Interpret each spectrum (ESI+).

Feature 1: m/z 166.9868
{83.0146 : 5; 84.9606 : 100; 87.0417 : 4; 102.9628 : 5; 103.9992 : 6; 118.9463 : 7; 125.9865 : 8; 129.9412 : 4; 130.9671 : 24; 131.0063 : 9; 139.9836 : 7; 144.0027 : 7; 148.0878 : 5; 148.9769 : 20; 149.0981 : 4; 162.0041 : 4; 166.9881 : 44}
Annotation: Likely inorganic or metal-containing ion. Observed at 1.9 min.

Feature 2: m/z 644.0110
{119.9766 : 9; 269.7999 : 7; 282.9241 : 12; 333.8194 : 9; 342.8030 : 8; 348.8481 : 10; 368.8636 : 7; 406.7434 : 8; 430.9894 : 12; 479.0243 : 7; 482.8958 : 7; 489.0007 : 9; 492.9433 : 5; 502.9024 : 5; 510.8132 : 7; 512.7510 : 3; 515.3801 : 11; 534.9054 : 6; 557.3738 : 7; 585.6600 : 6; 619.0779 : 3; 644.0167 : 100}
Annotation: Likely inorganic or metal-containing ion. Observed at 1.9 min.

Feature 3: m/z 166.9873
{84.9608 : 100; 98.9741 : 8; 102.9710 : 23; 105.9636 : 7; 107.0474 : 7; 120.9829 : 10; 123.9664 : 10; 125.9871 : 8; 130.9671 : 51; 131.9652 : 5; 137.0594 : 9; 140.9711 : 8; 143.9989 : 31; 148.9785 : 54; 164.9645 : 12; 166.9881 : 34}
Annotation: Likely inorganic or metal-containing ion. Observed at 1.8 min.

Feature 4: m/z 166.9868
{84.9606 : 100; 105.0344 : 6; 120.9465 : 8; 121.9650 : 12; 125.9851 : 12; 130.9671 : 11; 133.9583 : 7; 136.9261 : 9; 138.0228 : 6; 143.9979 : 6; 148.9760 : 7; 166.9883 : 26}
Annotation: Likely inorganic or metal-containing ion. Observed at 1.9 min.

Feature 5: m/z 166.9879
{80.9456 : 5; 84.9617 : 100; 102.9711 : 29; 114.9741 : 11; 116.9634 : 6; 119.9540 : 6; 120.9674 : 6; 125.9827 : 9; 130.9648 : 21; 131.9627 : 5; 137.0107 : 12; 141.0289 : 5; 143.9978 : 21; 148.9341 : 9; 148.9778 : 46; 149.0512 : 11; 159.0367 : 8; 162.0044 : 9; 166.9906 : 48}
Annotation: Likely inorganic or metal-containing ion. Observed at 1.8 min.

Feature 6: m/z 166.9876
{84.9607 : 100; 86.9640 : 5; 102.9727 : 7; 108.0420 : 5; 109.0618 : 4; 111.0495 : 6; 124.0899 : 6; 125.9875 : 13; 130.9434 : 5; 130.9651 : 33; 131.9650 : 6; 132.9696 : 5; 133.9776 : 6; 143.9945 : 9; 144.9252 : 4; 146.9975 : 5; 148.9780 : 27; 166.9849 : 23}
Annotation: Likely inorganic or metal-containing ion. Observed at 1.9 min.

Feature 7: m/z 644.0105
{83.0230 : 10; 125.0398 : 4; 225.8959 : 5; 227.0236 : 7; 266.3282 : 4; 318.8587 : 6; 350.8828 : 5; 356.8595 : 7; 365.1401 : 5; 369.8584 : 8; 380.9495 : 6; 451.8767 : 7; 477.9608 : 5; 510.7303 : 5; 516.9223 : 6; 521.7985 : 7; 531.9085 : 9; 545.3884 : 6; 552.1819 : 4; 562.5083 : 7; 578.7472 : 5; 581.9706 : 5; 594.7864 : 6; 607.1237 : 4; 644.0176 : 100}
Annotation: Likely inorganic or metal-containing ion. Observed at 2.0 min.

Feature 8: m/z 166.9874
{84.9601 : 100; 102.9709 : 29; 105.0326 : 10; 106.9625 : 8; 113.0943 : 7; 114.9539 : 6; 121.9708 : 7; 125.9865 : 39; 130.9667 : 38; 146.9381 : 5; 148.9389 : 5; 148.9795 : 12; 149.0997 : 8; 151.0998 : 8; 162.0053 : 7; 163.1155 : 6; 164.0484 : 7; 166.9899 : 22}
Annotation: Likely inorganic or metal-containing ion. Observed at 1.8 min.

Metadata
Instrument: maXis 4G
Run type: blank
Data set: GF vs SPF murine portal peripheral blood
Tags: blood, mouse, bile acids, portal, peripheral, SPF
